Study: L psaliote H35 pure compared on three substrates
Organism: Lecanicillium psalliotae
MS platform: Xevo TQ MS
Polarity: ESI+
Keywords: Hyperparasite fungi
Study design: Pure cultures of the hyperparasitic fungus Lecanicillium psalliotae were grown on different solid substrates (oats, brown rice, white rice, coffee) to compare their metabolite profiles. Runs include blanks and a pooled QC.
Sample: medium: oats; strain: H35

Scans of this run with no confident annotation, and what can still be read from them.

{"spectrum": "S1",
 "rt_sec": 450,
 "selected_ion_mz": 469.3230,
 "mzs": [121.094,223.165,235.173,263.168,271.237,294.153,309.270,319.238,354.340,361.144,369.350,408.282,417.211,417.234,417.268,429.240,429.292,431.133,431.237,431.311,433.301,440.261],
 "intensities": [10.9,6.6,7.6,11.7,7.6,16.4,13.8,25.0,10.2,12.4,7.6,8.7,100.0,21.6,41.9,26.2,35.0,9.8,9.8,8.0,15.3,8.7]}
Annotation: Neutral losses: 2 H2O to 433.301.

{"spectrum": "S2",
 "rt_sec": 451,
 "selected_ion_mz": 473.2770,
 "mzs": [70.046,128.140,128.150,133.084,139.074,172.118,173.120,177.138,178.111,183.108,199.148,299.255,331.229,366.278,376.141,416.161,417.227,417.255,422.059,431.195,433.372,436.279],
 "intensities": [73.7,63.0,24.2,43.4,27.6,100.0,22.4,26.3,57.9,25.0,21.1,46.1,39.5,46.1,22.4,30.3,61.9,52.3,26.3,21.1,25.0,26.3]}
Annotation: Unknown.

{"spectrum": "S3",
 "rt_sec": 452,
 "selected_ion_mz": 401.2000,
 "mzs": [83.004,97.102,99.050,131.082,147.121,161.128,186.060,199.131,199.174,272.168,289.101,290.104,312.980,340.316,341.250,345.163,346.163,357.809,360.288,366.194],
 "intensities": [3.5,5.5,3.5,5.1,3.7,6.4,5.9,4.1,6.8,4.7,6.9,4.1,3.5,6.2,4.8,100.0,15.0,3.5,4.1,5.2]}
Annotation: By mass alone: 131.082 C5H11N2O2+, 97.102 C7H13+.

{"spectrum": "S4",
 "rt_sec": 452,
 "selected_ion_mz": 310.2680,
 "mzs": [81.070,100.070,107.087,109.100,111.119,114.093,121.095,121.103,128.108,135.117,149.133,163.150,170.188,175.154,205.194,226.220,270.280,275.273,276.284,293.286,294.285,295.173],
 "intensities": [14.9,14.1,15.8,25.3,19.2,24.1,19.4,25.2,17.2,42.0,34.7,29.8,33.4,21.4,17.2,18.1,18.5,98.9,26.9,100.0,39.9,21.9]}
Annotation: By mass alone: 81.070 C6H9+.

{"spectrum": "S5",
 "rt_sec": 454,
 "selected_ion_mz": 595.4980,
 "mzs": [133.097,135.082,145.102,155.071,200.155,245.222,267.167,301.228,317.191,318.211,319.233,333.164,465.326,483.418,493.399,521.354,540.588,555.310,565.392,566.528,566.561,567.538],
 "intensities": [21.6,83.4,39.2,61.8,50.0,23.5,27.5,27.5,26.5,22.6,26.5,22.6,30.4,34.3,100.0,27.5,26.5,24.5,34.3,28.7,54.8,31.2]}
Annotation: By mass alone: 155.071 C8H11O3+, 145.102 C11H13+.

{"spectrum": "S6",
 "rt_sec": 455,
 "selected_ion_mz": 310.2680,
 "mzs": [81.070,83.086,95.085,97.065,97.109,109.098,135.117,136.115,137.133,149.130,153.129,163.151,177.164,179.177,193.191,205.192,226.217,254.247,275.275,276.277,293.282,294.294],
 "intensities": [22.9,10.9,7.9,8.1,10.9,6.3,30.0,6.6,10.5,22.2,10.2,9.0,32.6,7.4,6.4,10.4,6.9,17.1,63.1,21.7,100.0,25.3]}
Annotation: By mass alone: 97.065 C6H9O+, 95.085 C7H11+, 83.086 C6H11+, 81.070 C6H9+.

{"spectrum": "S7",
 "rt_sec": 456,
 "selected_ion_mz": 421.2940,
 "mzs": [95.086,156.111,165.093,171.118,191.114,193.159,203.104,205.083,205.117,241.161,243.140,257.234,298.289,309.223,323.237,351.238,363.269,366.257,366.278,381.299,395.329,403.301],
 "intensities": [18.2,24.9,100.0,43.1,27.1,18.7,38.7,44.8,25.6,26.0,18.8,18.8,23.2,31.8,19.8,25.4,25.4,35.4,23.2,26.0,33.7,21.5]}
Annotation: By mass alone: 95.086 C7H11+.

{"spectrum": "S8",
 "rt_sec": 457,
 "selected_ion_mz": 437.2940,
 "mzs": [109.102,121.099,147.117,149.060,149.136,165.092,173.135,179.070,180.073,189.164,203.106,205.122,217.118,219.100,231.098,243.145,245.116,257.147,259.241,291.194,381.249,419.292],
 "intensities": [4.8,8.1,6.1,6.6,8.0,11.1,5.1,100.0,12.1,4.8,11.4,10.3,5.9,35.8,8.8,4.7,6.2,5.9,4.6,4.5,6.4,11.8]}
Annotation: By mass alone: 165.092 C10H13O2+, 147.117 C11H15+.
